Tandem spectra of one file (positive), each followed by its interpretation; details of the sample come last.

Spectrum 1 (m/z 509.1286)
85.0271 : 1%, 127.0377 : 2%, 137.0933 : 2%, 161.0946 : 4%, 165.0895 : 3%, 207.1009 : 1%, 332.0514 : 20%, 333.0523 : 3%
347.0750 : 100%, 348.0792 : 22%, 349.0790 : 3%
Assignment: The ion is C23H25O13+. RT 241 s.

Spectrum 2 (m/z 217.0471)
90.0454 : 5%, 115.0525 : 6% C9H7+, 131.0475 : 7% C9H7O+ (C3H2O3 lost), 146.0347 : 7%, 157.0223 : 7%, 161.0587 : 41% C10H9O2+ (C2O2 lost), 174.0284 : 100%, 175.0319 : 6%
189.0532 : 5% C11H9O3+ (CO lost), 202.0242 : 99%, 203.0279 : 7%, 217.0468 : 32% C12H9O4+ precursor
Assignment: [M+H]+ of C12H8O4; probably Bergapten, COc1c2ccoc2cc2oc(=O)ccc12 or a near isomer. Likely class: Coumarins and derivatives. RT 294 s.
Possible structures for C12H8O4 [M+H]+ (probability): 0.45 Bergapten, COc1c2ccoc2cc2oc(=O)ccc12 | 0.06 methoxsalen, COc1c2occc2cc2ccc(=O)oc12 | 0.06 4-methoxyfuro[2,3-f]chromen-7-one, COc1cc2oc(=O)ccc2c2occc12 | 0.43 something else

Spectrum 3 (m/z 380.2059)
176.1045 : 22% C11H14NO+, 192.0997 : 39% C11H14NO2+, 212.1411 : 14% C15H18N+, 216.1359 : 17% C14H18NO+, 224.1430 : 13%, 244.1678 : 66% C16H22NO+, 245.1712 : 14%, 252.1732 : 13% C18H22N+
256.1678 : 19% C17H22NO+, 262.1784 : 34% C16H24NO2+, 282.1825 : 22% C19H24NO+ (CH6O5 lost), 334.1994 : 24% C19H28NO4+ (CH2O2 lost), 362.1942 : 12% C20H28NO5+ (H2O lost), 380.2058 : 100% C20H30NO6+ precursor
Assignment: Likely formula C20H29NO6 ([M+H]+, ion C20H30NO6+). RT 259 s.

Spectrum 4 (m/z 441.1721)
119.0472 : 7%, 147.0418 : 100% C9H7O2+, 148.0439 : 7%, 165.0490 : 6% C7H10NaO3+, 193.1191 : 6%, 243.0445 : 5%, 245.0608 : 7%, 289.0500 : 21%
290.0540 : 5%, 337.1680 : 5%, 355.1714 : 8%, 397.1823 : 24% C18H30NaO8+ (CO2 lost), 398.1877 : 13%, 441.1710 : 43% C19H30NaO10+ precursor
Assignment: Likely formula C19H30O10 ([M+Na]+, ion C19H30NaO10+). A better scan would help confirm this. RT 238 s.
Possible structures for C19H30O10 [M+Na]+ (probability): 0.15 CC(C)C1=CC(OC2OC(COC(=O)CC(=O)O)C(O)C(O)C2O)C(C)(O)CC1 | 0.04 C=CC(C)(O)CCC=C(C)COC1OC(COC(=O)CC(=O)O)C(O)C(O)C1O (in silico) | 0.81 something else

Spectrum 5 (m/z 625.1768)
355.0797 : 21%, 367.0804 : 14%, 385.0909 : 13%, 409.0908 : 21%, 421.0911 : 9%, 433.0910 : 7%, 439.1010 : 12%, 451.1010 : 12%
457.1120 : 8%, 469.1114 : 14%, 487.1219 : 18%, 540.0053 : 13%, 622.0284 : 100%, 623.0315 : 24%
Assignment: The ion is C28H33O16+. Much of the strong signal is not assigned to this ion. RT 210 s.

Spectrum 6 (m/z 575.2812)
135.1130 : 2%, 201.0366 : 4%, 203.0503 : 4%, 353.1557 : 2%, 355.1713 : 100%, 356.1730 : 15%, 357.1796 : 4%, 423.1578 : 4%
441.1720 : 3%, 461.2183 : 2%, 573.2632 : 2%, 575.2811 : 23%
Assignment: Ion formula probably C29H44NaO10+. RT 354 s.

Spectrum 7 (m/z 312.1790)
81.0697 : 18% C6H9+, 95.0847 : 31% C7H11+, 128.0326 : 20% C5H6NO3+, 137.1306 : 100% C10H17+, 138.1347 : 10%, 140.0326 : 30% C6H6NO3+, 158.0428 : 23% C6H8NO4+, 176.0527 : 18% C6H10NO5+
188.0529 : 12% C7H10NO5+, 224.1630 : 13% C13H22NO2+ (C3H4O3 lost), 250.1786 : 42% C15H24NO2+ (CH2O3 lost), 284.1848 : 12% C15H26NO4+ (CO lost), 294.1675 : 9% C16H24NO4+ (H2O lost), 312.1796 : 89% C16H26NO5+ precursor
Assignment: Likely formula C16H25NO5 ([M+H]+, ion C16H26NO5+). A better scan would help confirm this. RT 259 s.

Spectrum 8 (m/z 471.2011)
95.0117 : 13% C5H3O2+, 105.0681 : 9% C8H9+, 133.0630 : 12% C9H9O+, 161.0576 : 100% C10H9O2+, 162.0604 : 11%, 187.0739 : 12% C12H11O2+, 205.0477 : 14% C11H9O4+, 213.0888 : 14% C14H13O2+
367.1879 : 12% C23H27O4+, 407.1840 : 10% C25H27O5+ (CH2O2 + H2O lost), 425.1949 : 78% C25H29O6+ (CH2O2 lost), 426.1985 : 22%, 427.2078 : 10% C25H31O6+ (CO2 lost), 471.2007 : 13% C26H31O8+ precursor
Assignment: [M+H]+ of C26H30O8; probably Limonin, CC1(C)OC2CC(=O)OCC23C1CC(=O)C1(C)C3CCC2(C)C(c3ccoc3)OC(=O)C3OC321 or a near isomer. RT 329 s.
Possible structures for C26H30O8 [M+H]+ (probability): 0.43 Limonin, CC1(C)OC2CC(=O)OCC23C1CC(=O)C1(C)C3CCC2(C)C(c3ccoc3)OC(=O)C3OC321 | 0.05 CC1(C)OC2CCC(=O)OC23C1CC(=O)C1(C)C3CCC2(C)C(c3ccoc3)OC(=O)C3OC321 | 0.04 CC1(O)CC2CC(=O)OCC23C1CC(=O)C1(C)C3CCC2(C)C(c3ccoc3)OC(=O)C3OC321 | 0.48 something else

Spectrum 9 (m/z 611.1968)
85.0271 : 3%, 129.0533 : 3%, 153.0162 : 4% C7H5O4+, 177.0529 : 2%, 195.0254 : 3%, 263.0526 : 2%, 301.0690 : 100% C16H13O6+, 302.0722 : 14%
303.0840 : 40% C16H15O6+, 304.0887 : 7%, 371.0962 : 2%, 463.1224 : 8% C22H23O11+, 464.1237 : 1%, 567.1653 : 5% C26H31O14+ (C2H4O lost)
Assignment: [M+H]+ of C28H34O15; probably Hesperidin, COc1ccc(C2CC(=O)c3c(O)cc(OC4OC(COC5OC(C)C(O)C(O)C5O)C(O)C(O)C4O)cc3O2)cc1O or a near isomer. Likely class: Flavonoids. RT 246 s.
Possible structures for C28H34O15 [M+H]+ (probability): 0.43 Hesperidin, COc1ccc(C2CC(=O)c3c(O)cc(OC4OC(COC5OC(C)C(O)C(O)C5O)C(O)C(O)C4O)cc3O2)cc1O | 0.11 Neohesperidin, COc1ccc(C2CC(=O)c3c(O)cc(OC4OC(CO)C(O)C(O)C4OC4OC(C)C(O)C(O)C4O)cc3O2)cc1O | 0.46 something else

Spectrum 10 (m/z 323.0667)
147.0416 : 16% C9H7O2+, 159.0415 : 5% C10H7O2+, 202.0255 : 5%, 203.0314 : 100% C11H7O4+, 204.0337 : 9%, 287.0897 : 11% C16H15O5+ (HCl lost), 288.0933 : 3%, 323.0676 : 4% C16H16ClO5+ precursor
Assignment: [M+H]+ of C16H15ClO5; best candidate, uncertain: CC(C)(Cl)C(O)COc1c2ccoc2cc2oc(=O)ccc12. Likely class: Coumarins and derivatives. RT 352 s.
Possible structures for C16H15ClO5 [M+H]+ (probability): 0.56 CC(C)(Cl)C(O)COc1c2ccoc2cc2oc(=O)ccc12 | 0.03 CC(C)(Cl)C(O)COc1coc2cc3oc(=O)ccc3cc12 (in silico) | 0.41 something else

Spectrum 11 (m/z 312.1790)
81.0692 : 26% C6H9+, 95.0839 : 26% C7H11+, 128.0322 : 16% C5H6NO3+, 137.1306 : 100% C10H17+, 138.1338 : 9%, 140.0321 : 35% C6H6NO3+, 158.0430 : 27% C6H8NO4+, 176.0533 : 17% C6H10NO5+
188.0540 : 13% C7H10NO5+, 224.1626 : 9% C13H22NO2+ (C3H4O3 lost), 238.1409 : 12% C13H20NO3+ (C3H6O2 lost), 250.1788 : 20% C15H24NO2+ (CH2O3 lost), 284.1824 : 9% C15H26NO4+ (CO lost), 312.1784 : 92% C16H26NO5+ precursor
Assignment: Likely formula C16H25NO5 ([M+H]+, ion C16H26NO5+). RT 257 s.

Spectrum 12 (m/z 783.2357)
103.0386 : 9% C4H7O3+, 127.0369 : 34% C6H7O3+, 145.0474 : 27% C6H9O4+, 183.0264 : 11% C8H7O5+, 187.0580 : 11% C8H11O5+, 225.0376 : 5% C10H9O6+, 271.0808 : 11% C12H15O7+, 289.0871 : 6% C12H17O8+
291.0469 : 5% C14H11O7+, 307.0989 : 7% C12H19O9+, 333.0950 : 100%, 334.0966 : 21%, 357.0937 : 6% C19H17O7+, 441.1216 : 7% C16H25O14+
Assignment: Ion formula probably C35H43O20+. RT 277 s.

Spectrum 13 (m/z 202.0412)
92.0480 : 4%, 93.0554 : 1%, 104.0496 : 2%, 131.0583 : 23% C8H7N2+ (C2HNS lost), 132.0610 : 2%, 143.0548 : 3%, 158.0690 : 2%, 175.0301 : 100% C9H7N2S+ (HCN lost)
176.0326 : 7%, 177.0267 : 4%, 202.0410 : 98% C10H8N3S+ precursor
Assignment: [M+H]+ of C10H7N3S, probably Thiabendazole, c1ccc2[nH]c(-c3cscn3)nc2c1. Likely class: Benzimidazoles. RT 124 s.
Possible structures (probability): 0.81 Thiabendazole, c1ccc2[nH]c(-c3cscn3)nc2c1 as [M+H]+ | 0.07 4-(3H-benzimidazol-1-ium-1-yl)-1,3-thiazole, c1ccc2c(c1)[nH]c[n+]2-c1cscn1 as [M+H]+ | 0.12 something else

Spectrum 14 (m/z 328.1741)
109.1001 : 7% C8H13+, 110.0232 : 7% C5H4NO2+, 128.0322 : 31% C5H6NO3+, 135.1154 : 5% C10H15+, 138.0534 : 12% C7H8NO2+, 140.0303 : 3%, 154.0487 : 11% C7H8NO3+, 166.0462 : 12% C8H8NO3+
184.0579 : 21% C8H10NO4+, 185.0612 : 3%, 188.0553 : 4% C7H10NO5+, 202.0689 : 100% C8H12NO5+, 203.0718 : 6%, 328.1736 : 37% C16H26NO6+ precursor
Assignment: Likely formula C16H25NO6 ([M+H]+, ion C16H26NO6+). RT 165 s.

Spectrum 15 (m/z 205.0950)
115.0524 : 20% C9H7+ (C2H6N2O2 lost), 117.0561 : 15%, 118.0634 : 100% C8H8N+ (C3H5NO2 lost), 119.0674 : 9%, 130.0630 : 21% C9H8N+ indolylmethyl (quinolinium), 132.0787 : 31% C9H10N+ (C2H3NO2 lost), 142.0627 : 25% C10H8N+ (CH5NO2 lost), 143.0708 : 52%
144.0784 : 42% C10H10N+ (CH3NO2 lost), 146.0579 : 81% C9H8NO+ (C2H5NO lost), 147.0618 : 9%, 159.0892 : 12% C10H11N2+ tryptophan immonium, 170.0571 : 16% C11H8NO+ (H2O + NH3 lost), 188.0688 : 10% C11H10NO2+ (NH3 lost)
Assignment: [M+H]+ of C11H12N2O2, probably Tryptophan, NC(Cc1c[nH]c2ccccc12)C(=O)O. Likely class: Indoles and derivatives. RT 57 s.
Possible structures for C11H12N2O2 [M+H]+ (probability): 0.72 Tryptophan, NC(Cc1c[nH]c2ccccc12)C(=O)O | 0.28 something else

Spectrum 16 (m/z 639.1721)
147.0385 : 10%, 175.0362 : 26% C10H7O3+, 207.0631 : 100% C11H11O4+, 208.0663 : 17%, 283.0555 : 5% C16H11O5+, 295.0556 : 5% C17H11O5+, 313.0686 : 65% C17H13O6+, 314.0702 : 15%
315.0754 : 4%, 337.0669 : 4%, 379.0824 : 4% C14H19O12+, 433.1127 : 5% C21H21O10+, 602.0164 : 4%, 639.1694 : 4% C32H31O14+ precursor
Assignment: [M+H]+ of C32H30O14; a weak lead is COc1cc(C=CC(=O)OC2C(c3c(O)cc4oc(-c5ccc(O)cc5)cc(=O)c4c3O)OC(CO)C(O)C2O)cc(OC)c1O or something close to it. Likely class: Flavonoids. RT 283 s.
Possible structures for C32H30O14 [M+H]+ (probability): 0.35 COc1cc(C=CC(=O)OC2C(c3c(O)cc4oc(-c5ccc(O)cc5)cc(=O)c4c3O)OC(CO)C(O)C2O)cc(OC)c1O | 0.04 COc1cc(C=CC(=O)Oc2cc3oc(-c4ccc(O)cc4)cc(=O)c3c(O)c2C2OC(CO)C(O)C(O)C2O)cc(OC)c1O | 0.03 COc1cc(C=CC(=O)OCC2OC(c3c(O)cc4oc(-c5ccc(O)cc5)cc(=O)c4c3O)C(O)C(O)C2O)cc(OC)c1O (in silico) | 0.58 something else

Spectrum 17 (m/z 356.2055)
107.0836 : 10% C8H11+, 135.1151 : 99% C10H15+, 136.1184 : 10%, 140.0315 : 7% C6H6NO3+, 180.0638 : 6% C9H10NO3+, 188.0522 : 23% C7H10NO5+, 194.0765 : 10%, 222.1473 : 5% C13H20NO2+
254.1015 : 94% C12H16NO5+, 255.1031 : 13%, 310.1643 : 100% C16H24NO5+ (C2H6O lost), 311.1668 : 11%, 324.1803 : 8% C17H26NO5+ (CH4O lost), 356.2075 : 15%
Assignment: Likely formula C18H29NO6 ([M+H]+, ion C18H30NO6+). RT 234 s.

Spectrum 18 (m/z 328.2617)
132.0780 : 7% C9H10N+, 133.0970 : 7%, 145.0179 : 9%, 147.0418 : 8%, 176.1026 : 15%, 190.1202 : 32% C12H16NO+, 200.1405 : 12% C14H18N+, 203.0294 : 25%
204.0351 : 28%, 211.0447 : 7%, 216.1369 : 8% C14H18NO+, 244.1680 : 79% C16H22NO+ (C6H12 lost), 245.1687 : 11%, 328.2620 : 100% C22H34NO+ precursor
Assignment: The ion is C22H34NO+. A better scan would help confirm this. RT 351 s.

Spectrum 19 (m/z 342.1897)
69.0709 : 10% C5H9+, 107.0834 : 10% C8H11+, 109.1000 : 11% C8H13+, 135.1143 : 40% C10H15+, 136.1200 : 4%, 141.1252 : 100% C9H17O+, 142.1288 : 7%, 174.0377 : 3%
188.0536 : 6% C7H10NO5+, 202.0695 : 4% C8H12NO5+, 254.0987 : 8% C12H16NO5+ (C5H12O lost), 310.1637 : 11% C16H24NO5+ (CH4O lost), 311.1642 : 3%, 342.1901 : 48% C17H28NO6+ precursor
Assignment: Ion formula probably C17H28NO6+. A better scan would help confirm this. RT 222 s.

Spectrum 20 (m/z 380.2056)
154.0467 : 2%, 206.1159 : 11% C12H16NO2+, 207.1179 : 1%, 210.0733 : 4% C10H12NO4+, 228.0842 : 4% C10H14NO5+, 318.2050 : 100% C19H28NO3+ (CH2O3 lost), 319.2083 : 18%, 320.2105 : 3%
362.1951 : 75% C20H28NO5+ (H2O lost), 363.1971 : 14%, 364.1991 : 2%, 380.2060 : 18% C20H30NO6+ precursor
Assignment: Ion formula probably C20H30NO6+. RT 273 s.

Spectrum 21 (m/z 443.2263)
93.0676 : 9% C7H9+, 109.0267 : 10% C6H5O2+, 127.0372 : 22% C6H7O3+, 135.0417 : 9% C8H7O2+, 135.1149 : 100% C10H15+, 136.1194 : 10%, 157.0986 : 8% C12H13+, 165.0529 : 10% C9H9O3+
175.1099 : 24% C12H15O+, 179.0671 : 7% C10H11O3+, 203.1045 : 76% C13H15O2+, 204.1058 : 8%, 221.1153 : 43% C13H17O3+, 222.1184 : 8%
Assignment: Ion formula probably C22H35O9+. RT 327 s.

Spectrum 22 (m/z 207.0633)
91.0532 : 14% C7H7+, 121.0630 : 38% C8H9O+ (C3H2O3 lost), 135.0419 : 13% C8H7O2+ (C3H4O2 lost), 146.0339 : 11%, 148.0499 : 20%, 149.0212 : 80% C8H5O3+ (C3H6O lost), 151.0734 : 28% C9H11O2+ (C2O2 lost), 162.0290 : 12%
163.0369 : 51% C9H7O3+ (C2H4O lost), 163.0734 : 15% C10H11O2+ (CO2 lost), 164.0446 : 84%, 191.0318 : 16% C10H7O4+ (CH4 lost), 192.0397 : 100%, 207.0632 : 94% C11H11O4+ precursor
Assignment: [M+H]+ of C11H10O4, probably Citropten, COc1cc(OC)c2ccc(=O)oc2c1. Likely class: Coumarins and derivatives. RT 304 s.
Possible structures for C11H10O4 [M+H]+ (probability): 0.82 Citropten, COc1cc(OC)c2ccc(=O)oc2c1 | 0.18 something else

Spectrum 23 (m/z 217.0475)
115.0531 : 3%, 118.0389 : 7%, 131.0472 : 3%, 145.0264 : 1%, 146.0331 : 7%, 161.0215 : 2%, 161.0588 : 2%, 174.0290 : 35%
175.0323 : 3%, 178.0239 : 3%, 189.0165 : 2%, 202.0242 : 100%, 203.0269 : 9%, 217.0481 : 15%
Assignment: [M+H]+ of C12H8O4; probably Bergapten, COc1c2ccoc2cc2oc(=O)ccc12 or a near isomer. Likely class: Coumarins and derivatives. RT 313 s.
Possible structures for C12H8O4 [M+H]+ (probability): 0.46 Bergapten, COc1c2ccoc2cc2oc(=O)ccc12 | 0.06 methoxsalen, COc1c2occc2cc2ccc(=O)oc12 | 0.06 4-methoxyfuro[2,3-f]chromen-7-one, COc1cc2oc(=O)ccc2c2occc12 | 0.42 something else

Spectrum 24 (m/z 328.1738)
109.0992 : 6% C8H13+, 110.0217 : 7% C5H4NO2+, 112.0729 : 2%, 128.0322 : 34% C5H6NO3+, 135.1147 : 4% C10H15+, 138.0517 : 12% C7H8NO2+, 140.0674 : 2%, 154.0477 : 6% C7H8NO3+
166.0484 : 10% C8H8NO3+, 184.0578 : 15% C8H10NO4+, 188.0516 : 3%, 202.0693 : 100% C8H12NO5+, 203.0729 : 9%, 328.1744 : 28% C16H26NO6+ precursor
Assignment: Likely formula C16H25NO6 ([M+H]+, ion C16H26NO6+). RT 167 s.

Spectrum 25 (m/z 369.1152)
117.0323 : 10% C8H5O+, 145.0265 : 53% C9H5O2+, 146.0279 : 4%, 149.0540 : 11%, 163.0398 : 5%, 177.0513 : 100% C10H9O3+, 178.0566 : 13%
Assignment: Ion formula probably C17H21O9+. A better scan would help confirm this. RT 140 s.
Possible structures for C17H22O10 [M+H-H2O]+ (probability): 0.12 COc1cc(C=CC(=O)OCC2OC(O)C(O)C(O)C2O)cc(OC)c1O | 0.11 Sinapoylhexoside, COc1cc(C=CC(=O)OC2OC(CO)C(O)C(O)C2O)cc(OC)c1O | 0.05 COc1cc(C=CC(=O)OCC(O)C(O)C(O)C(O)C=O)cc(OC)c1O | 0.72 something else

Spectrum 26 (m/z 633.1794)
153.0141 : 3% C5H6NaO4+, 301.0699 : 2%, 303.0837 : 8%, 323.0529 : 2%, 325.0643 : 3%, 331.0973 : 12%, 332.1010 : 2%, 377.0536 : 2%
395.0619 : 2%, 476.1169 : 3%, 483.1063 : 5%, 484.1107 : 2%, 631.1635 : 17%, 633.1782 : 100% C28H34NaO15+ precursor
Assignment: The ion is C28H34NaO15+. Likely class: Flavonoids. RT 245 s.

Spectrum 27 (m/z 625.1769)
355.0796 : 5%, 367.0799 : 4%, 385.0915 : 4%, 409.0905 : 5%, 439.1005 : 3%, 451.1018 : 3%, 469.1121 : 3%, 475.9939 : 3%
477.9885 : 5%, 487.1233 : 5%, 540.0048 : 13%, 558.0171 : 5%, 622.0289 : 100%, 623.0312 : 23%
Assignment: The ion is C28H33O16+. Much of the strong signal is not assigned to this ion. RT 206 s.

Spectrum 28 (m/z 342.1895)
91.0522 : 5% C7H7+, 93.0695 : 7% C7H9+, 107.0841 : 12% C8H11+, 135.1153 : 100% C10H15+, 136.1164 : 13%, 140.0305 : 4%, 147.0425 : 4%, 158.0448 : 5% C6H8NO4+
166.0846 : 4%, 188.0546 : 8% C7H10NO5+, 254.0994 : 28% C12H16NO5+ (C5H12O lost), 310.1624 : 68% C16H24NO5+ (CH4O lost), 311.1679 : 14%, 342.1909 : 9% C17H28NO6+ precursor
Assignment: Ion formula probably C17H28NO6+. RT 211 s.

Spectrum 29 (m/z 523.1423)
153.0535 : 1% C8H9O3+, 193.0467 : 4%, 214.9861 : 1%, 215.0299 : 13%, 216.0341 : 3%, 233.0369 : 2%, 270.0574 : 1%, 331.0986 : 17%
332.1027 : 2%, 333.1036 : 1%, 335.0419 : 1%, 377.0825 : 1%, 378.0850 : 1%, 523.1420 : 100% C22H28NaO13+ precursor
Assignment: [M+Na]+ of C22H28O13; probably COc1cc2ccc(=O)oc2cc1OC1OC(COC2OC(C)C(O)C(O)C2O)C(O)C(O)C1O or a near isomer. Likely class: Coumarins and derivatives. RT 181 s.

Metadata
Source given for the study: food metagenome
Instrument: maXis
Run details: method: C18 reverse phase UHPLC, ESI positive, Bruker maXis impact HD; setting: solid material, frozen; extract: ethanol-water (19:1); material: Lime_peel; food category: food_source_plant
Dataset: GFOP - Food - Beverage - Data set 1
Accession: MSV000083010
